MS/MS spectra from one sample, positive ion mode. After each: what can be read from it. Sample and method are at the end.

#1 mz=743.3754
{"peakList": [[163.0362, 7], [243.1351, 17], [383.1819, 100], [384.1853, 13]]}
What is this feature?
Tentative composition C42H56NaO10+. Class: Naphthopyrans. tR 5.3 min.
Annotated peaks: 163.0362 C7H8NaO3+; 243.1351 C14H20NaO2+; 383.1819 C21H28NaO5+

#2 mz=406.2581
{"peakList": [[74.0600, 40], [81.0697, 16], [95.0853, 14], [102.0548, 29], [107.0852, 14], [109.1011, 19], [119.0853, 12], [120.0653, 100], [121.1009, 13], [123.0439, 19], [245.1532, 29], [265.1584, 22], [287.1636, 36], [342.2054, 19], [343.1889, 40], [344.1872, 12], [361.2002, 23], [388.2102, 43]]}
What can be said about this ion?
Ion formula C23H36NO5+; adduct and structure open. This scan alone may not settle the call. tR 5.3 min.
Annotated peaks: 81.0697 C6H9+; 95.0853 C7H11+; 107.0852 C8H11+; 109.1011 C8H13+; 119.0853 C9H11+; 123.0439 C7H7O2+; 245.1532 C16H21O2+; 287.1636 C18H23O3+; 342.2054 C21H28NO3+ loss of C2H8O2; 343.1889 C21H27O4+ loss of C2H9NO; 361.2002 C21H29O5+ loss of C2H7N

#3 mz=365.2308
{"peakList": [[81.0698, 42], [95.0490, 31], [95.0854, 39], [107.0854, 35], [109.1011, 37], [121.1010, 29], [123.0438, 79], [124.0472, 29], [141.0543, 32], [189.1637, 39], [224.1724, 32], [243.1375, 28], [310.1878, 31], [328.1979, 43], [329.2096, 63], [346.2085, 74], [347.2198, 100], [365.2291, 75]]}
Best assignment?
Precursor loses H2O to 347.2198, 2 H2O to 329.2096. Fragments with one fitting formula: 141.0543 C7H9O3+, 123.0438 C7H7O2+, 109.1011 C8H13+, 107.0854 C8H11+, 95.0854 C7H11+, 95.0490 C6H7O+, 81.0698 C6H9+. Formula: undetermined. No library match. tR 5.3 min.

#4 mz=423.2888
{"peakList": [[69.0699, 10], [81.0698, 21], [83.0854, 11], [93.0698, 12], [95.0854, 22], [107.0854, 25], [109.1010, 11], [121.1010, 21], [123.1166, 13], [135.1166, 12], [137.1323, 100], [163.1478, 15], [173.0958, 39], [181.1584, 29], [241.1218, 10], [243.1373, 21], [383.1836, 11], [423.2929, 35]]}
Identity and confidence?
Tentative composition C28H39O3+. tR 5.4 min.
Annotated peaks: 69.0699 C5H9+; 81.0698 C6H9+; 83.0854 C6H11+; 93.0698 C7H9+; 95.0854 C7H11+; 107.0854 C8H11+; 109.1010 C8H13+; 123.1166 C9H15+; 135.1166 C10H15+; 137.1323 C10H17+; 163.1478 C12H19+; 173.0958 C12H13O+; 181.1584 C12H21O+; 241.1218 C16H17O2+; 243.1373 C16H19O2+; 423.2929 C28H39O3+ precursor

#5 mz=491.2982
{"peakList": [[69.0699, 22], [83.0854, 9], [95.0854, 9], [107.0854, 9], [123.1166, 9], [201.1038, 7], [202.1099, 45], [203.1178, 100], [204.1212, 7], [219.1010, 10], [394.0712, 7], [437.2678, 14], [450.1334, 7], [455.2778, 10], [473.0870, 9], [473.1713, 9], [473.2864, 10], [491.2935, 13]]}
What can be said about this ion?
Ion formula C28H43O7+; adduct and structure open. This scan alone may not settle the call. Much of the strong signal is not assigned to this ion. tR 5.4 min.

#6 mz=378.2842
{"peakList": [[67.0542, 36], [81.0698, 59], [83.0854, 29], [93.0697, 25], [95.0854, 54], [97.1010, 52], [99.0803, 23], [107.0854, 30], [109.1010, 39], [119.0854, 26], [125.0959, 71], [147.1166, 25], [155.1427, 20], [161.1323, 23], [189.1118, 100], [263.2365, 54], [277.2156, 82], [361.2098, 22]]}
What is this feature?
C19H40NO6+; most likely C19H36O6 as [M+NH4]+. No structure assigned. tR 5.4 min.
Annotated peaks: 67.0542 C5H7+; 81.0698 C6H9+; 83.0854 C6H11+; 93.0697 C7H9+; 95.0854 C7H11+; 97.1010 C7H13+; 99.0803 C6H11O+; 107.0854 C8H11+; 109.1010 C8H13+; 119.0854 C9H11+; 125.0959 C8H13O+; 147.1166 C11H15+; 155.1427 C10H19O+; 161.1323 C12H17+; 189.1118 C9H17O4+; 263.2365 C18H31O+; 277.2156 C18H29O2+

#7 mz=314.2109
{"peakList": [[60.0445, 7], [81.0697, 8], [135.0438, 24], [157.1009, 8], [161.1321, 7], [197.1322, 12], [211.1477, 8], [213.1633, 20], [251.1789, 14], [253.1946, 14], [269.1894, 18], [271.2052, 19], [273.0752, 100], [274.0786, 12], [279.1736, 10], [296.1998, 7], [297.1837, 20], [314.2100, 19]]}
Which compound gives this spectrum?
Tentative composition C20H28NO2+. tR 5.4 min.
Annotated peaks: 60.0445 C2H6NO+; 81.0697 C6H9+; 135.0438 C8H7O2+; 157.1009 C12H13+; 161.1321 C12H17+; 197.1322 C15H17+; 211.1477 C16H19+; 213.1633 C16H21+; 251.1789 C19H23+ loss of CH5NO2; 253.1946 C19H25+ loss of CH3NO2; 269.1894 C19H25O+ loss of CH3NO; 271.2052 C19H27O+ loss of HNCO; 279.1736 C20H23O+ loss of H2O + NH3; 296.1998 C20H26NO+ loss of H2O; 297.1837 C20H25O2+ loss of NH3; 314.2100 C20H28NO2+ precursor

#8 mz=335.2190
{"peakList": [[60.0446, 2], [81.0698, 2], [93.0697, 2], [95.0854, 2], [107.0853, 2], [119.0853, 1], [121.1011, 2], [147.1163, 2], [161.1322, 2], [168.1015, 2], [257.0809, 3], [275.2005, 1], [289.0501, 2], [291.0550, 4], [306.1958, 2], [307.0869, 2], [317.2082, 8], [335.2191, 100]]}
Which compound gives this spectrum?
C18H32NaO4+; most likely C18H32O4 as [M+Na]+. No structure assigned. This scan alone may not settle the call. tR 5.4 min.
Annotated peaks: 81.0698 C6H9+; 93.0697 C7H9+; 95.0854 C7H11+; 107.0853 C8H11+; 119.0853 C9H11+; 147.1163 C11H15+; 161.1322 C12H17+; 275.2005 C18H27O2+ loss of H5NaO2; 317.2082 C18H30NaO3+ loss of H2O; 335.2191 C18H32NaO4+ precursor

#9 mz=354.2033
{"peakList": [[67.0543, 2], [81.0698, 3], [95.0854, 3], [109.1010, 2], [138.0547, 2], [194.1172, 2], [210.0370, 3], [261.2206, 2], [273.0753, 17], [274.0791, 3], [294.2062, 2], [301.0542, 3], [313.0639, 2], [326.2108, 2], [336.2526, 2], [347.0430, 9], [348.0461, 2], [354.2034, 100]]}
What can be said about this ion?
Fragments with one fitting formula: 138.0547 C7H8NO2+, 109.1010 C8H13+, 95.0854 C7H11+, 81.0698 C6H9+, 67.0543 C5H7+. Formula: undetermined. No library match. tR 5.4 min.

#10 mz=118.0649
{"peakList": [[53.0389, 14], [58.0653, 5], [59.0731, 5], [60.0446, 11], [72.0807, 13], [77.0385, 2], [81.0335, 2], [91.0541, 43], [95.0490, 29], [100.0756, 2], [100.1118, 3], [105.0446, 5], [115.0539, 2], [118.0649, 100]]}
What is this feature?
Ion formula C8H8N+; adduct and structure open. tR 5.4 min.

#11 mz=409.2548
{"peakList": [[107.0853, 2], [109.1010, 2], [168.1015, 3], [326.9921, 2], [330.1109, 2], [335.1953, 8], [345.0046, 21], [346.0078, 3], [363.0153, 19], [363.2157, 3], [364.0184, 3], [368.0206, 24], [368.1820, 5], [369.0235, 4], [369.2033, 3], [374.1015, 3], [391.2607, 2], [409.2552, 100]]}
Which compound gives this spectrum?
Tentative composition C21H38NaO6+. This scan alone may not settle the call. tR 5.4 min.

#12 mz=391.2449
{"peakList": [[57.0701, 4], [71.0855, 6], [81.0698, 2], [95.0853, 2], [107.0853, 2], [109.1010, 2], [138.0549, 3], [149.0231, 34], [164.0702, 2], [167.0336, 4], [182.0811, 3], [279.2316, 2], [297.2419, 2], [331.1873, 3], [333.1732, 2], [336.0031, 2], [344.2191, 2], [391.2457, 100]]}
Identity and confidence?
Tentative composition C21H36NaO5+. tR 5.4 min.
Annotated peaks: 57.0701 C4H9+; 71.0855 C5H11+; 81.0698 C6H9+; 95.0853 C7H11+; 107.0853 C8H11+; 109.1010 C8H13+; 149.0231 C8H5O3+; 167.0336 C8H7O4+; 279.2316 C18H31O2+; 297.2419 C18H33O3+ loss of C3H3NaO2; 331.1873 C18H28NaO4+ loss of C3H8O; 391.2457 C21H36NaO5+ precursor

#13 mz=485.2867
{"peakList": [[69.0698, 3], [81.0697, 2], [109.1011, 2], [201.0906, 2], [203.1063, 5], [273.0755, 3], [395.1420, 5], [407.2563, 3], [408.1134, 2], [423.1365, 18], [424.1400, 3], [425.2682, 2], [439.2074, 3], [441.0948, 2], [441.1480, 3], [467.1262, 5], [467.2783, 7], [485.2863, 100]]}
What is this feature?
Ion formula C27H42NaO6+; adduct and structure open. This scan alone may not settle the call. tR 5.4 min.

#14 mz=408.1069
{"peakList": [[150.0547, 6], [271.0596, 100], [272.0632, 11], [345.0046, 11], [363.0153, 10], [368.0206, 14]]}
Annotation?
Ranked ion formulas (unconfirmed): C22H18NO7+ (score 0.25, explains 59%). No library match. tR 5.5 min.

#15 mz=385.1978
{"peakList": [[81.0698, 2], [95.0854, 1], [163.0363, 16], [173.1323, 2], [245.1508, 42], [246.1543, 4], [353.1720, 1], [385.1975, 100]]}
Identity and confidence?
C21H30NaO5+; most likely C21H30O5 as [M+Na]+. No structure assigned. tR 5.5 min.
Annotated peaks: 163.0363 C7H8NaO3+; 173.1323 C13H17+; 245.1508 C14H22NaO2+; 385.1975 C21H30NaO5+ precursor
Structure candidates for C21H30O5 [M+Na]+, most likely first: Talarolutin A, CC1CC(=O)C2=C(O1)OC1(C)CCC3C(C)(C)C(O)CC(=O)C3(C)C1C2 (6%); CC1CC(=O)C2=C(O1)OC1(C)CCC3(O)C(C)(C)CCC(=O)C3(C)C1C2 (4%); something else (90%)

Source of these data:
Source: Alternaria
Mass spectrometer: Q Exactive
Time: 3 weeks
Extract: ethyl acetate
Material: fungal culture extract
Method: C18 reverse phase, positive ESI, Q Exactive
Project: Chemical and Genetic Fungal Diversity
Repository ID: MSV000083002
